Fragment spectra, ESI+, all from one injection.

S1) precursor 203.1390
203.139 (999, C9H19N2O3+ (precursor)), 179.991 (446), 144.102 (214, C7H14NO2+), 156.975 (179), 198.001 (170), 158.081 (159, C7H12NO3+), 142.086 (152, C7H12NO2+), 100.076 (145, C5H10NO+), 101.060 (137, C5H9O2+), 102.091 (135, C5H12NO+), 186.113 (131, C9H16NO3+), 174.985 (120), 116.071 (79, C5H10NO2+), 87.044 (68, C4H7O2+), 84.081 (67, C5H10N+), 70.065 (62, C4H8N+), 144.066 (61, C6H10NO3+), 185.127 (57)
Result: Ion formula probably C9H19N2O3+. Estimated probability 0.63. RT 0.3 min.

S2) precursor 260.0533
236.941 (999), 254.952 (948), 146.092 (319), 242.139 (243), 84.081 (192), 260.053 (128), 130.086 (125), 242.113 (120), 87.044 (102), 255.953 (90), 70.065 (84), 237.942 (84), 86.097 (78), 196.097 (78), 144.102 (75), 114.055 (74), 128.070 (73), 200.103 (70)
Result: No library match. No confident formula. Low-mass fragments fit 114.055 C5H8NO2+, 87.044 C4H7O2+, 70.065 C4H8N+. RT 0.3 min.

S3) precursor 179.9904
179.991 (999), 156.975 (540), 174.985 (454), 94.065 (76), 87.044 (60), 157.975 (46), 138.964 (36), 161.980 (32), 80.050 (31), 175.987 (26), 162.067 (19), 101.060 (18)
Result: Reads as inorganic or metal-containing ion. Estimated probability 0.80. RT 0.3 min.

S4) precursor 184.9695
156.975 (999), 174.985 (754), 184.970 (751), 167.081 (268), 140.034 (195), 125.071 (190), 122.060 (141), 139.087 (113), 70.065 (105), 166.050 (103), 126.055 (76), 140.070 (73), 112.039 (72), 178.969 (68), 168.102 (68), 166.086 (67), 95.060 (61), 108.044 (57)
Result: Reads as inorganic or metal-containing ion. This scan alone may not settle the call. Estimated probability 0.78. RT 0.3 min.

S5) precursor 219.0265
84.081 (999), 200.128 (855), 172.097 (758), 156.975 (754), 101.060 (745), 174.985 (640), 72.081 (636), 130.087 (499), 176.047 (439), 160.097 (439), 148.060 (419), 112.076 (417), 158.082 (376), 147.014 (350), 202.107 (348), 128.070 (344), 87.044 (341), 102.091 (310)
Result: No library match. No confident formula. RT 0.3 min.

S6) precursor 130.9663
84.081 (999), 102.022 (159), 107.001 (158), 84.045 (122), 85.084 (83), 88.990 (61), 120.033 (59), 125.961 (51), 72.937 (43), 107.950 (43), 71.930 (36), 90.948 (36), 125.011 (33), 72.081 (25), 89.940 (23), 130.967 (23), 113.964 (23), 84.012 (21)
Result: Probably not a sample metabolite as such: iron adduct ion, FeC2H5NO2+. This scan alone may not settle the call. Estimated probability 0.95. RT 0.2 min.

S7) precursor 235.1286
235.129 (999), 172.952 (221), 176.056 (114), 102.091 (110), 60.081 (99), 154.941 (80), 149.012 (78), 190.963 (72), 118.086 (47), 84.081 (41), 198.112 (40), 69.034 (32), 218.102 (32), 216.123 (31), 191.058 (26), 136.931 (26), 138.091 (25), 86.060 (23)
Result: Ion formula probably C9H19N2O5+. Another ion of the same compound would help confirm this. RT 0.3 min.

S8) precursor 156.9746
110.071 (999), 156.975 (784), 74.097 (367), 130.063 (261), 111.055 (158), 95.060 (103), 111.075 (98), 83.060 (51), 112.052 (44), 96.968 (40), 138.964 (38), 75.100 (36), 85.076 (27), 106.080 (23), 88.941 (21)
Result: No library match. No confident formula. RT 0.3 min.

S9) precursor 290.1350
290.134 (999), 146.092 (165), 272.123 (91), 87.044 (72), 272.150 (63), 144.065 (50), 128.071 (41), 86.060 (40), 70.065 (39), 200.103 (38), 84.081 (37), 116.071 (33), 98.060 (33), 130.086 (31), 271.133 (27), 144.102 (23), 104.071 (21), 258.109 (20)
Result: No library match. No confident formula. Neutral losses: CH4O to 258.109. Low-mass fragments fit 146.092 C5H12N3O2+, 144.102 C7H14NO2+, 144.065 C6H10NO3+, 130.086 C6H12NO2+, 128.071 C6H10NO2+, 116.071 C5H10NO2+, 104.071 C4H10NO2+, 98.060 C5H8NO+, 87.044 C4H7O2+, 86.060 C4H8NO+, 84.081 C5H10N+, 70.065 C4H8N+. Often a marker: 84.081 (lysine or pipecolate immonium), 70.065 (proline immonium); isomers are possible. RT 0.3 min.

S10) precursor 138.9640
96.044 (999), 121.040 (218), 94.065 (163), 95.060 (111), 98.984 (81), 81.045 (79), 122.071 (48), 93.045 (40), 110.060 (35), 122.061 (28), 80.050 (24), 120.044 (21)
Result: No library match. No confident formula. RT 0.3 min.

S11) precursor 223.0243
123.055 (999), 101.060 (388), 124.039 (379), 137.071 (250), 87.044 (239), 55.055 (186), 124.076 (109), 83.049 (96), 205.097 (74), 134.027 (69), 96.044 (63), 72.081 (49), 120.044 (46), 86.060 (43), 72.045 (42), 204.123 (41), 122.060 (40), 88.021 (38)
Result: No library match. No confident formula. RT 0.3 min.

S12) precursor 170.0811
170.081 (999, C8H12NO3+ (precursor)), 152.071 (717, C8H10NO2+), 108.044 (276, C6H6NO+), 126.055 (260, C6H8NO2+), 134.060 (152, C8H8NO+), 96.044 (38, C5H6NO+), 153.075 (33), 153.102 (29), 124.076 (25), 125.071 (16), 70.065 (15)
Result: Likely pyridoxine, Cc1ncc(CO)c(CO)c1O (C8H11NO3, [M+H]+). Class: Pyridines and derivatives. Estimated probability 0.79. RT 0.3 min.
Structure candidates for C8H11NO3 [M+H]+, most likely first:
  pyridoxine, Cc1ncc(CO)c(CO)c1O (79%)
  something else (21%)

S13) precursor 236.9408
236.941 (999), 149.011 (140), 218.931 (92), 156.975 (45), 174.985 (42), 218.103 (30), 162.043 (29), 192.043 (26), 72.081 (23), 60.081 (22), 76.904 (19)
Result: Reads as inorganic or metal-containing ion. This scan alone may not settle the call. Estimated probability 0.78. RT 0.3 min.

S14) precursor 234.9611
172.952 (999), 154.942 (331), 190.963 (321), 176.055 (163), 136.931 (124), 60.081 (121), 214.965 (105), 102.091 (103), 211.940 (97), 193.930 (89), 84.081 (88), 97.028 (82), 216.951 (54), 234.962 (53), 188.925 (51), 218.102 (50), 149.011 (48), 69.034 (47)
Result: Reads as inorganic or metal-containing ion. This scan alone may not settle the call. Estimated probability 0.78. RT 0.2 min.

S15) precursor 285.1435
285.146 (999, C13H21N2O5+ (precursor)), 101.060 (275, C5H9O2+), 87.044 (187, C4H7O2+), 268.118 (130, C13H18NO5+), 238.117 (125), 110.071 (120), 55.055 (118, C4H7+), 238.109 (116), 70.065 (89, C4H8N+), 239.121 (84), 84.081 (80, C5H10N+), 185.092 (78, C8H13N2O3+), 222.113 (69, C12H16NO3+), 95.060 (68, C5H7N2+), 138.055 (68, C7H8NO2+), 83.049 (65, C5H7O+), 168.066 (64, C8H10NO3+), 122.060 (64, C7H8NO+)
Result: Ion formula probably C13H21N2O5+. This scan alone may not settle the call. Estimated probability 0.58. RT 0.3 min.

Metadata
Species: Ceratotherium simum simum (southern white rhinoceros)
Instrument: Q Exactive
Study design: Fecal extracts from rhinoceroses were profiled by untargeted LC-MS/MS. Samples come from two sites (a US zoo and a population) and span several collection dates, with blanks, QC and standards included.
Setting: zoo
Sex: female
Health: healthy
Method: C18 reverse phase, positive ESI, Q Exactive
Material: feces
Extract: methanol-water (1:1)
Latitude and longitude as deposited: 32.88 N, 117.23 W
Project: SD Zoo - Rhino fecal samples 2019
MassIVE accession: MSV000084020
